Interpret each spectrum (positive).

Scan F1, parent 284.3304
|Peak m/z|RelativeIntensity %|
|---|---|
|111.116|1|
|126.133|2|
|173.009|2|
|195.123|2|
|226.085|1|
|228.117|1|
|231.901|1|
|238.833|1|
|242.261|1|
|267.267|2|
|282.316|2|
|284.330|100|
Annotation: Tentative composition C19H42N+. It comes off at 365 s.

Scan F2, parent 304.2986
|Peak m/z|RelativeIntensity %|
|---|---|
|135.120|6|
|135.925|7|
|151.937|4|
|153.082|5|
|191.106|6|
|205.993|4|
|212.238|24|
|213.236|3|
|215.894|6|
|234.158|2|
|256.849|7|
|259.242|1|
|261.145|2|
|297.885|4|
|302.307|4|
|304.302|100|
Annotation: Tentatively Benzododecinium, CCCCCCCCCCCC[N+](C)(C)Cc1ccccc1 or a related isomer (C21H38N, [M]+). It comes off at 368 s.

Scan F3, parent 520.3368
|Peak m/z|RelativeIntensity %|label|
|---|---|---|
|165.152|12||
|175.156|14||
|176.991|18||
|184.074|100||
|200.063|13||
|228.121|11|C11H18NO4+|
|246.227|12||
|298.351|6||
|314.070|12||
|337.156|14||
|337.277|14||
|358.939|6||
|392.179|14|C17H31NO7P+ (C9H20 lost)|
|392.214|12||
|393.259|13||
|467.204|7||
|517.379|6||
|520.336|29|C26H51NO7P+ precursor|
Annotation: A weak lead: LPC 18:2, C26H50NO7P, [M+H]+. It comes off at 336 s.

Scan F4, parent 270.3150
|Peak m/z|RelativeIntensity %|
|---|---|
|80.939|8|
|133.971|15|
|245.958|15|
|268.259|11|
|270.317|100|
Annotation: Tentative composition C18H40N+. It comes off at 355 s.

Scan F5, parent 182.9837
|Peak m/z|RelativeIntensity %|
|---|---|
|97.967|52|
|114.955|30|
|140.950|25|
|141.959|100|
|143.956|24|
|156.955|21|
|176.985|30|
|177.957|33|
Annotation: Likely inorganic or metal-containing ion. A better scan would help confirm this. It comes off at 358 s.

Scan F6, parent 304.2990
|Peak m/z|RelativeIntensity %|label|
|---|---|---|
|91.056|5||
|107.088|5||
|113.122|6||
|136.112|62|C9H14N+ (C12H24 lost)|
|203.015|1||
|241.955|3||
|244.189|7||
|298.780|5||
|302.060|3||
|304.299|100|C21H38N+ precursor|
Annotation: Tentative composition C21H38N+. It comes off at 322 s.

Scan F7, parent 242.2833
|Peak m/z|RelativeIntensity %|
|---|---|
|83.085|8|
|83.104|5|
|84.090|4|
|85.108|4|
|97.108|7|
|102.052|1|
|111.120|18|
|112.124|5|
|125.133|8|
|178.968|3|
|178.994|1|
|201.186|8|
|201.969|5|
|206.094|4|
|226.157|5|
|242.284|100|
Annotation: Tentative composition C16H36N+. It comes off at 362 s.

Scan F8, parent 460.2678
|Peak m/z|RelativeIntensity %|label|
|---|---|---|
|91.052|4||
|119.086|88|C9H11+|
|120.089|9||
|133.085|4||
|135.080|20|C9H11O+|
|147.053|4||
|203.099|3||
|235.121|4||
|267.826|2||
|281.136|24|C15H21O5+ (C11H17NO lost)|
|281.184|4||
|294.278|3||
|385.231|4||
|413.731|2||
|415.212|100|C24H31O6+ (C2H7N lost)|
|416.217|14||
|428.506|4||
|460.266|41|C26H38NO6+ precursor|
Annotation: Tentative composition C26H38NO6+. It comes off at 315 s.

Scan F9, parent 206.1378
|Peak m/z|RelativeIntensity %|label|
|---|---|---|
|76.078|7||
|95.048|7|C6H7O+ (C3H13NO3 lost)|
|102.054|19|C4H8NO2+ (C5H12O2 lost)|
|125.988|7||
|169.118|10||
|181.943|3||
|188.025|9||
|188.127|10|C9H18NO3+ (H2O lost)|
|206.138|100|C9H20NO4+ precursor|
Annotation: Tentatively Dexpanthenol, CC(C)(CO)C(O)C(=O)NCCCO (C9H19NO4, [M+H]+). It comes off at 342 s.
Structure candidates for C9H19NO4 [M+H]+, most likely first: Dexpanthenol, CC(C)(CO)C(O)C(=O)NCCCO, p=0.61; other, p=0.39

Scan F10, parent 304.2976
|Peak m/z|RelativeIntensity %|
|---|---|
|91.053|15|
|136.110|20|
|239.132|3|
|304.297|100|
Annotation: Tentative composition C21H38N+. A better scan would help confirm this. It comes off at 321 s.

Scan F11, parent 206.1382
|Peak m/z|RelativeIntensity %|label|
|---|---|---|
|76.076|11|C3H10NO+ (C6H10O3 lost)|
|103.064|7||
|170.115|7||
|188.126|23|C9H18NO3+ (H2O lost)|
|206.139|100|C9H20NO4+ precursor|
Annotation: Tentatively Dexpanthenol, CC(C)(CO)C(O)C(=O)NCCCO (C9H19NO4, [M+H]+). It comes off at 308 s.
Structure candidates for C9H19NO4 [M+H]+, most likely first: Dexpanthenol, CC(C)(CO)C(O)C(=O)NCCCO, p=0.60; other, p=0.40

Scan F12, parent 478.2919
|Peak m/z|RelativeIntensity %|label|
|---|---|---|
|208.168|12|C13H22NO+|
|228.124|11|C11H18NO4+|
|281.843|7||
|283.963|8||
|304.255|11||
|306.279|100|C20H36NO+ (C3H9O6P lost)|
|307.275|14||
|312.745|2||
|328.861|9||
|402.226|9||
|405.856|10||
|418.087|10||
|423.231|8||
Annotation: Likely formula C23H44NO7P ([M+H]+, ion C23H45NO7P+). It comes off at 344 s.
Structure candidates for C23H44NO7P [M+H]+, most likely first: GP-NAE 18:2, CCCCCC=CCC=CCCCCCCCC(=O)NCCOP(=O)(O)OCC(O)CO, p=0.46; CCCCCC=CCC=CCCCCCCCC(=O)C(CN)OP(=O)(O)OCC(O)CO, p=0.04; other, p=0.50

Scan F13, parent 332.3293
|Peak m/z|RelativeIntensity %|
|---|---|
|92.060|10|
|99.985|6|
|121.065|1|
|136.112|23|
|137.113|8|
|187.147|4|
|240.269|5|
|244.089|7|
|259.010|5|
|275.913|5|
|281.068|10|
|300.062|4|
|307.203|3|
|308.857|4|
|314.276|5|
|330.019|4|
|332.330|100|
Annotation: The ion is C23H42N+. A better scan would help confirm this. It comes off at 359 s.

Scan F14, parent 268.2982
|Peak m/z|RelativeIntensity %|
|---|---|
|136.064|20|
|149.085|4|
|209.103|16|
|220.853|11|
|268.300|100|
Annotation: Tentative composition C18H38N+. It comes off at 324 s.

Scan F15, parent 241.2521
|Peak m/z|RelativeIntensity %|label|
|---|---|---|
|83.085|94|C6H11+ (C10H22O lost)|
|83.908|6||
|85.099|22||
|97.101|100|C7H13+ (C9H20O lost)|
|99.116|24|C7H15+ (C9H18O lost)|
|110.095|19||
|111.117|79|C8H15+ (C8H18O lost)|
|115.036|22||
|125.131|22|C9H17+ (C7H16O lost)|
|125.154|20||
|139.144|33||
|153.166|20||
|165.171|19||
|188.129|15||
|199.164|20||
|201.127|19||
|223.204|22||
|225.206|14||
Annotation: Likely formula C16H32O ([M+H]+, ion C16H33O+). It comes off at 358 s.

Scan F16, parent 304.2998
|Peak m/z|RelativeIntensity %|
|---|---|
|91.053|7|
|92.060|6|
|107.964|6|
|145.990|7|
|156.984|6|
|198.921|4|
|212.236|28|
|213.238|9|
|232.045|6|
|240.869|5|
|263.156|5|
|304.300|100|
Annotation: The ion is C21H38N+. A better scan would help confirm this. It comes off at 372 s.

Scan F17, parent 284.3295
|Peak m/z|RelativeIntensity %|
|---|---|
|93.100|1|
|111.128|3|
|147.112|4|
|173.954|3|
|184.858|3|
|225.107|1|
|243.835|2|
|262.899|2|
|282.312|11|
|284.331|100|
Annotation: Tentative composition C19H42N+. A better scan would help confirm this. It comes off at 366 s.

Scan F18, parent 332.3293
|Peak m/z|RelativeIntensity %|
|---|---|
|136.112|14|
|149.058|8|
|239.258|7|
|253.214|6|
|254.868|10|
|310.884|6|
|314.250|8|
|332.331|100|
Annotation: The ion is C23H42N+. A better scan would help confirm this. It comes off at 361 s.

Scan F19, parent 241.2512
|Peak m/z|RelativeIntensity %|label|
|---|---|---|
|83.085|45|C6H11+ (C10H22O lost)|
|85.097|25||
|97.103|100|C7H13+ (C9H20O lost)|
|111.114|59||
|125.131|62|C9H17+ (C7H16O lost)|
|129.127|21|C8H17O+ (C8H16 lost)|
|139.134|14||
|151.143|15||
|153.160|22||
|154.168|14||
|157.159|21|C10H21O+ (C6H12 lost)|
|225.148|16||
|241.250|18|C16H33O+ precursor|
Annotation: Tentative composition C16H33O+. It comes off at 355 s.

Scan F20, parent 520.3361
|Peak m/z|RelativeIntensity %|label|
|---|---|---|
|104.107|19|C5H14NO+|
|105.113|4||
|125.000|2|C2H6O4P+|
|135.118|4|C10H15+|
|184.073|44|C5H15NO4P+|
|185.087|3||
|216.977|3||
|225.096|3||
|258.107|2||
|312.762|2||
|329.768|3||
|379.917|2||
|494.138|2||
|495.004|2||
|501.507|3||
|502.319|2||
|503.326|3||
|520.339|100|C26H51NO7P+ precursor|
Annotation: A weak lead: LPC 18:2, C26H50NO7P, [M+H]+. It comes off at 342 s.

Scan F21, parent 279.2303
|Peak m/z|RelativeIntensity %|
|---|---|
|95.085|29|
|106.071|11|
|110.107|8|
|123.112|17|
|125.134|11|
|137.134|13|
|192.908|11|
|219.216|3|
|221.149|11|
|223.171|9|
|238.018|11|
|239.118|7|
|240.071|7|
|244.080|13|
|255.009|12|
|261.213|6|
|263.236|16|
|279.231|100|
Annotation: The ion is C18H31O2+. A better scan would help confirm this. It comes off at 364 s.

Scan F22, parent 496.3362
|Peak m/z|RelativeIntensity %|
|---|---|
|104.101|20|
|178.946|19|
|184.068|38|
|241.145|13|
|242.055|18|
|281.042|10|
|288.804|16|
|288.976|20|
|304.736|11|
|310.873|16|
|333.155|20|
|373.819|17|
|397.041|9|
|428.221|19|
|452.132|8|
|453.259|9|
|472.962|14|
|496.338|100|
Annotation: The ion is C24H51NO7P+. A better scan would help confirm this. Some main peaks are unassigned, so the spectrum may be mixed. It comes off at 355 s.

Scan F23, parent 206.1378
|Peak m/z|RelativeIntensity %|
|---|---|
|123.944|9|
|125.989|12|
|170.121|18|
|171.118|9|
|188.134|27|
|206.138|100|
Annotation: The ion is C9H20NO4+. A better scan would help confirm this. It comes off at 307 s.

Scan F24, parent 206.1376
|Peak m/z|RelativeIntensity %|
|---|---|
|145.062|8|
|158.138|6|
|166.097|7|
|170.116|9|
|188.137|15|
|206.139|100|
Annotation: Tentative composition C9H20NO4+. A better scan would help confirm this. It comes off at 309 s.

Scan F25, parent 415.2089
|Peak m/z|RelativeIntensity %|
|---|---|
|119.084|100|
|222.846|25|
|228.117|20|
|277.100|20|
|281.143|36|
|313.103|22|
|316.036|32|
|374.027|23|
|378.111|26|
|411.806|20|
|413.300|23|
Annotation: Tentative composition C22H32NaO6+. Some main peaks are unassigned, so the spectrum may be mixed. It comes off at 318 s.

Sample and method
Instrument: maXis
Preparation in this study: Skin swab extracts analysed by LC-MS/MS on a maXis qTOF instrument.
Material: Aveeno body product (lotion)
Run type: standard
Title: skin swabs
Keywords: skin swabs, lesions
